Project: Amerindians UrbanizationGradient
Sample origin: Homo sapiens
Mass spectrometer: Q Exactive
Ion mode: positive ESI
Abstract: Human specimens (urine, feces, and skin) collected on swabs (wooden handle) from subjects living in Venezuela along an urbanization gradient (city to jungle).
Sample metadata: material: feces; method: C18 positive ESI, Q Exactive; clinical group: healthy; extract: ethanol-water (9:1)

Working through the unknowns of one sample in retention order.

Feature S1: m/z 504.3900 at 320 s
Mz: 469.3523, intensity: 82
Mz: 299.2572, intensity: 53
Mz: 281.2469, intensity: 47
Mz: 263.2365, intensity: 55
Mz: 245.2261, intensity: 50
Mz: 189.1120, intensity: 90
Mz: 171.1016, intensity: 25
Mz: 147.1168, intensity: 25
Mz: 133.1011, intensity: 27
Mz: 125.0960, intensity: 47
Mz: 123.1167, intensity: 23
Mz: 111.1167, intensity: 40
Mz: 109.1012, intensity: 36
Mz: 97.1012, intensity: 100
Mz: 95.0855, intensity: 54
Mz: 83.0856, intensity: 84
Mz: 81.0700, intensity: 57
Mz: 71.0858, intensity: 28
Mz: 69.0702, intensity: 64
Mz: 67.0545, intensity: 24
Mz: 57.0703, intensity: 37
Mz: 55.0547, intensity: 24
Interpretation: Tentatively 9-(8-carboxyoctanoyloxy)-10-hydroxyoctadecanoic acid, CCCCCCCCC(O)C(CCCCCCCC(=O)O)OC(=O)CCCCCCCC(=O)O or a related isomer (C27H50O7, [M+NH4]+). Class: Fatty Acyls. (p = 0.50).
Ranked candidates for C27H50O7 [M+NH4]+: 32% 9-(8-carboxyoctanoyloxy)-10-hydroxyoctadecanoic acid, CCCCCCCCC(O)C(CCCCCCCC(=O)O)OC(=O)CCCCCCCC(=O)O; 68% not listed
Assigned peaks: 55.0547 C4H7+; 57.0703 C4H9+; 67.0545 C5H7+; 69.0702 C5H9+; 71.0858 C5H11+; 81.0700 C6H9+; 83.0856 C6H11+; 95.0855 C7H11+; 97.1012 C7H13+; 109.1012 C8H13+; 111.1167 C8H15+; 123.1167 C9H15+; 125.0960 C8H13O+; 147.1168 C11H15+; 171.1016 C9H15O3+; 189.1120 C9H17O4+; 245.2261 C18H29+; 263.2365 C18H31O+; 281.2469 C18H33O2+; 299.2572 C18H35O3+; 469.3523 C27H49O6+ loss of H2O + NH3

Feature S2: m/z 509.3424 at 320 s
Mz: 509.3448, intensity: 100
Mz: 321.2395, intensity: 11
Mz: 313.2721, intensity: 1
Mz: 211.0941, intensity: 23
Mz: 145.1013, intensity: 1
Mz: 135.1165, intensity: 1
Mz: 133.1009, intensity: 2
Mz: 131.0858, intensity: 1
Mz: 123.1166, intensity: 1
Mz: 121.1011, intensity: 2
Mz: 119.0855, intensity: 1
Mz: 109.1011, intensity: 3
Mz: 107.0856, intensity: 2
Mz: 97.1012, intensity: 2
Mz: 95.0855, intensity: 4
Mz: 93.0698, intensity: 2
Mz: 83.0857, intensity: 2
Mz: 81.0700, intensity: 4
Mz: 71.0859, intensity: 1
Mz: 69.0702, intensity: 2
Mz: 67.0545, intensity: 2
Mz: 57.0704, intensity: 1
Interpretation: Best ion formula, uncertain: C27H50NaO7+.
Assigned peaks: 57.0704 C4H9+; 67.0545 C5H7+; 69.0702 C5H9+; 71.0859 C5H11+; 81.0700 C6H9+; 83.0857 C6H11+; 93.0698 C7H9+; 95.0855 C7H11+; 97.1012 C7H13+; 107.0856 C8H11+; 109.1011 C8H13+; 119.0855 C9H11+; 123.1166 C9H15+; 131.0858 C10H11+; 145.1013 C11H13+; 211.0941 C9H16NaO4+; 313.2721 C19H37O3+; 321.2395 C18H34NaO3+; 509.3448 C27H50NaO7+ precursor

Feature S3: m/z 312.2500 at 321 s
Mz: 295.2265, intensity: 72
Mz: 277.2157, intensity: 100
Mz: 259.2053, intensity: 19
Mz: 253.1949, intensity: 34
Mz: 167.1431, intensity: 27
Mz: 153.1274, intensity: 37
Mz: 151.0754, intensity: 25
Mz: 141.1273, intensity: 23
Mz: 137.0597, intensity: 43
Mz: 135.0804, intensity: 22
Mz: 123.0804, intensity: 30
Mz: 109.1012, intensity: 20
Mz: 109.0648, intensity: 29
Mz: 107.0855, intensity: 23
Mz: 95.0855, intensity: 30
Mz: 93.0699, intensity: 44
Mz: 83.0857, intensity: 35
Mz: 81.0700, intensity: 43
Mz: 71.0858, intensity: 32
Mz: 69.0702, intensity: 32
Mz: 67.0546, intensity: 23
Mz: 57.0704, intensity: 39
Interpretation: By mass alone: 109.1012 C8H13+, 107.0855 C8H11+, 95.0855 C7H11+, 93.0699 C7H9+, 83.0857 C6H11+, 81.0700 C6H9+, 71.0858 C5H11+, 69.0702 C5H9+, 67.0546 C5H7+, 57.0704 C4H9+. Formula candidates: C16H35NNaO3+ (score 0.10, explains 95%).

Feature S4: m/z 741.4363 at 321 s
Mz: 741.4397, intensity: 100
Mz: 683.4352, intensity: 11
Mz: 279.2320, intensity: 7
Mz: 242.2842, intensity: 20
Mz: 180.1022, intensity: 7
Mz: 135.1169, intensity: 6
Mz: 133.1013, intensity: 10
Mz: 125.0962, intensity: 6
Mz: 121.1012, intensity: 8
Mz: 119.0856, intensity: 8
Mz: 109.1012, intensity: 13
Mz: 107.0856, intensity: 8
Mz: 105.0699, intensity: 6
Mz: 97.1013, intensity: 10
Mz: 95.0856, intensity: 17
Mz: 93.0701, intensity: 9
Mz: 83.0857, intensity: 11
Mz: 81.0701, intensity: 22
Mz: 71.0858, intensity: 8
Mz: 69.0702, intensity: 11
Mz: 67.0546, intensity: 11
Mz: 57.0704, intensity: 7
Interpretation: Tentatively CCCCCCCCCc1ccc(OCCOCCOCCOCCOCCOCCOCCOCCOCCOCCOCC(=O)O)cc1 or a related isomer (C37H66O13, [M+Na]+). This ion alone may not settle the call. (p = 0.52).
Assigned peaks: 57.0704 C4H9+; 67.0546 C5H7+; 69.0702 C5H9+; 71.0858 C5H11+; 81.0701 C6H9+; 83.0857 C6H11+; 93.0701 C7H9+; 95.0856 C7H11+; 97.1013 C7H13+; 105.0699 C8H9+; 107.0856 C8H11+; 109.1012 C8H13+; 119.0856 C9H11+; 125.0962 C8H13O+; 279.2320 C18H31O2+; 741.4397 C37H66NaO13+ precursor

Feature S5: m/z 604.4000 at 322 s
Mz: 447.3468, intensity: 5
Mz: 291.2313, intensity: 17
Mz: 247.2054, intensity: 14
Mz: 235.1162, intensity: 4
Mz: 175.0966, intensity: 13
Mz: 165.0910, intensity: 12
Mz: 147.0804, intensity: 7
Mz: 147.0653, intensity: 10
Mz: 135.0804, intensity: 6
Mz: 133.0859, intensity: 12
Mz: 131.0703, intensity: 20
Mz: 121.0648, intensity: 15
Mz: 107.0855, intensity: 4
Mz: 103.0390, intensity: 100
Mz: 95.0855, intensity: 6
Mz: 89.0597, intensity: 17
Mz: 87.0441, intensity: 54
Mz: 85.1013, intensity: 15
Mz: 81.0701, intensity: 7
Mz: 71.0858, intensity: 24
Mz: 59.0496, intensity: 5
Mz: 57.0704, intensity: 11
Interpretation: Tentatively CCCCCCCCCc1ccc(OCCOCCOCCOCCOCCOCCOCCOCC(=O)O)cc1 or a related isomer (C31H54O10, [M+NH4]+). Class: Phenol ethers. (p = 0.52).
Ranked candidates for C31H54O10 [M+NH4]+: 39% CCCCCCCCCc1ccc(OCCOCCOCCOCCOCCOCCOCCOCC(=O)O)cc1; 5% CCC(C)CCC(CC)c1ccc(OCCOCCOCCOCCOCCOCCOCCOCC(=O)O)cc1; 3% CCCCCCC(C)(C)c1ccc(OCCOCCOCCOCCOCCOCCOCCOCC(=O)O)cc1 (in silico); 53% not listed
Assigned peaks: 57.0704 C4H9+; 59.0496 C3H7O+; 71.0858 C5H11+; 81.0701 C6H9+; 85.1013 C6H13+; 87.0441 C4H7O2+; 89.0597 C4H9O2+; 95.0855 C7H11+; 103.0390 C4H7O3+; 107.0855 C8H11+; 121.0648 C8H9O+; 131.0703 C6H11O3+; 135.0804 C9H11O+; 147.0653 C6H11O4+; 147.0804 C10H11O+; 165.0910 C10H13O2+; 175.0966 C8H15O4+; 235.1162 C10H19O6+; 247.2054 C17H27O+; 291.2313 C19H31O2+; 447.3468 C28H47O4+

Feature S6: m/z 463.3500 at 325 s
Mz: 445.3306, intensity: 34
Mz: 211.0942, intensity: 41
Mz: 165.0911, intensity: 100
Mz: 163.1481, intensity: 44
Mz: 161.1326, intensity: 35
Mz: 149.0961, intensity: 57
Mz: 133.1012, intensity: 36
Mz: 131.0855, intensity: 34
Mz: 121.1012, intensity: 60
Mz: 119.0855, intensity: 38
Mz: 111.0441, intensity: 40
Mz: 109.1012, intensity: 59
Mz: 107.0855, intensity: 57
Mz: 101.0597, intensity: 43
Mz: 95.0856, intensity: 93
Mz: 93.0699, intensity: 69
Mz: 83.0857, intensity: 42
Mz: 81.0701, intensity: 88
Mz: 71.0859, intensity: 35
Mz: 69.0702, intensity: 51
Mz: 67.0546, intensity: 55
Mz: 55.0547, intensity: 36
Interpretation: By mass alone: 163.1481 C12H19+, 161.1326 C12H17+, 131.0855 C10H11+, 119.0855 C9H11+, 109.1012 C8H13+, 107.0855 C8H11+, 95.0856 C7H11+, 93.0699 C7H9+, 83.0857 C6H11+, 81.0701 C6H9+, 71.0859 C5H11+, 69.0702 C5H9+, 67.0546 C5H7+, 55.0547 C4H7+. Formula candidates: C27H47N2O4+ (score 0.12, explains 96%).

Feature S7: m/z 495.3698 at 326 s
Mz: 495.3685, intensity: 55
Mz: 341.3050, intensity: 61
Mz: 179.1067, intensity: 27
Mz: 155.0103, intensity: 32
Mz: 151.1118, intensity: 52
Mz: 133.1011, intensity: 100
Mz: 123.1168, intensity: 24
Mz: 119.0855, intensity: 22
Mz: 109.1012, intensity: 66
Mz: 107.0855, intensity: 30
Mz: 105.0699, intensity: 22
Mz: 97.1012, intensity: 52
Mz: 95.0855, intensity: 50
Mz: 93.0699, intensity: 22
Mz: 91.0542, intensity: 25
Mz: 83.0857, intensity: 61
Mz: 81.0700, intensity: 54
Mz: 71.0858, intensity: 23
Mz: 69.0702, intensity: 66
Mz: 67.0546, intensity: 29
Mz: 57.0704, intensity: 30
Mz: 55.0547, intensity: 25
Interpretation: Best ion formula, uncertain: C29H51O6+. May be an in-source fragment. (p = 0.50).
Assigned peaks: 55.0547 C4H7+; 57.0704 C4H9+; 67.0546 C5H7+; 69.0702 C5H9+; 71.0858 C5H11+; 81.0700 C6H9+; 83.0857 C6H11+; 91.0542 C7H7+; 93.0699 C7H9+; 95.0855 C7H11+; 97.1012 C7H13+; 105.0699 C8H9+; 107.0855 C8H11+; 109.1012 C8H13+; 119.0855 C9H11+; 123.1168 C9H15+; 151.1118 C10H15O+; 179.1067 C11H15O2+; 341.3050 C21H41O3+; 495.3685 C29H51O6+ precursor

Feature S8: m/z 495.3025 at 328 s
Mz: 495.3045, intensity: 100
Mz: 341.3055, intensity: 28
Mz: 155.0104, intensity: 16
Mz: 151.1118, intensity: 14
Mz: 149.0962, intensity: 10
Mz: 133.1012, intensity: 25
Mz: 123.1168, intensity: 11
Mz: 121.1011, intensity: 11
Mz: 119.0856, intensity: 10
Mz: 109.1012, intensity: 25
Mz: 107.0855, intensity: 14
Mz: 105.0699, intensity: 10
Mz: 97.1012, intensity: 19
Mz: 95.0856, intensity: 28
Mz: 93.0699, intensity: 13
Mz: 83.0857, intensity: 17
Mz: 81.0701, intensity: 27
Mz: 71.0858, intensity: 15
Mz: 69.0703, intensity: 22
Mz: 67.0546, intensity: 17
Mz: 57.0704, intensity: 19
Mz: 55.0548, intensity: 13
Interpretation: By mass alone: 123.1168 C9H15+, 119.0856 C9H11+, 109.1012 C8H13+, 107.0855 C8H11+, 105.0699 C8H9+, 97.1012 C7H13+, 95.0856 C7H11+, 93.0699 C7H9+, 83.0857 C6H11+, 81.0701 C6H9+, 71.0858 C5H11+, 69.0703 C5H9+, 67.0546 C5H7+, 57.0704 C4H9+, 55.0548 C4H7+. Formula candidates: C26H43N2O7+ (score 0.15, explains 95%).
